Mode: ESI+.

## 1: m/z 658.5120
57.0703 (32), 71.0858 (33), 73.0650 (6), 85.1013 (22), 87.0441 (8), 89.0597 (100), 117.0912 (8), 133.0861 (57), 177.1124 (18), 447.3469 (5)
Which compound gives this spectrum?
Tentatively C13-Alcohol-10-ethoxylate, CCCCCCCCCCCCCOCCOCCOCCOCCOCCOCCOCCOCCOCCOCCO or a related isomer (C33H68O11, [M+NH4]+). Class: Organooxygen compounds. It comes off at 333 s.
Candidates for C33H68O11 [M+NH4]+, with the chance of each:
- C13-Alcohol-10-ethoxylate, CCCCCCCCCCCCCOCCOCCOCCOCCOCCOCCOCCOCCOCCOCCO: 0.38
- CC(C)CCCCCCCCCCOCCOCCOCCOCCOCCOCCOCCOCCOCCOCCO: 0.04
- other: 0.58
Peaks:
- 57.0703 C4H9+
- 71.0858 C5H11+
- 73.0650 C4H9O+
- 85.1013 C6H13+
- 87.0441 C4H7O2+
- 89.0597 C4H9O2+
- 117.0912 C6H13O2+
- 133.0861 C6H13O3+
- 177.1124 C8H17O4+

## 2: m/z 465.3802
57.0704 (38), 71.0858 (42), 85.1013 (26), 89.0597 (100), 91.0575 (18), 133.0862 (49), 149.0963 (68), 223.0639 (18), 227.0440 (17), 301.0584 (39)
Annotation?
C25H53O7+; most likely C25H52O7 as [M+H]+. No structure assigned. It comes off at 335 s.
Candidates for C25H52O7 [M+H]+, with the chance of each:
- CCCCCCCCCCCCCOCCOCCOCCOCCOCCOCCO: 0.39
- CCCCCCCCCCCCCCOCCOCCOCCOCCOCC(O)CO: 0.04
- CCCCCCCOCCOCCOCCOCCOCCOCCOCCCCCC: 0.03
- CCCCCCCCOCCOCCOCCOCCOCCOCCOCCCCC: 0.03
- other: 0.51
Peaks:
- 57.0704 C4H9+
- 71.0858 C5H11+
- 85.1013 C6H13+
- 149.0963 C10H13O+

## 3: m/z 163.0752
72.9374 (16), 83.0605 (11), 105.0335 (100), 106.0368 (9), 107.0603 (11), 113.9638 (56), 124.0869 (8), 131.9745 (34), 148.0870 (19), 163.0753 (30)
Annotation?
The ion is C10H11O2+. Some main peaks are unassigned, so the spectrum may be mixed. It comes off at 321 s.

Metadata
Organism or sample type: Mus musculus
Mass spectrometer: Q-Exactive
Preparation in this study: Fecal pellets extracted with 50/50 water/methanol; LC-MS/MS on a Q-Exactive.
Medium: high-fat diet
Genotype: LDLR knockout
Time: collection 10
Latitude and longitude as deposited: 32.84 N, 117.26 W
Setting: On counter
Extract: 50/50 water/methanol
Dose: 8 weeks
Cage: 4
Treatment: room air control
Material: feces
Study: Mouse Fecal Metabolites
MassIVE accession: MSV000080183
